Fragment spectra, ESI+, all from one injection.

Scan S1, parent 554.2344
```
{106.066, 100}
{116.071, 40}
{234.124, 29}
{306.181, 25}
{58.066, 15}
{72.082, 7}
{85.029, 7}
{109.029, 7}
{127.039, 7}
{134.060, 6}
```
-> Small ions: 116.071 C5H10NO2+, 106.066 C7H8N+, 85.029 C4H5O2+. Tentative formulas, best first: C25H36N3O11+ 0.08. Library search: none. Collision energy 27.5.

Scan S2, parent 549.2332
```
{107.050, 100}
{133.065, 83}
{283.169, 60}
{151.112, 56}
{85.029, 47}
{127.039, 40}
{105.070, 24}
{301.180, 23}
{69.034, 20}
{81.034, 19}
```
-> Likely formula C28H36O11 ([M+H]+, ion C28H37O11+). Collision energy 27.5.

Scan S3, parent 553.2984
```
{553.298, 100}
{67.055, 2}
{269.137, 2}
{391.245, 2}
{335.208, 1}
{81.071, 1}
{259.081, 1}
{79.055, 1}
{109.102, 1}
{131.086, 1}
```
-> Small ions: 131.086 C10H11+, 109.102 C8H13+. No confident formula. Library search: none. Collision energy 27.5.

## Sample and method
Study organism: Artocarpus heterophyllus
MS platform: Q Exactive
Data set: Reference metabolome of Artocarpus heterophyllus, several tissues, redundant spectra removed
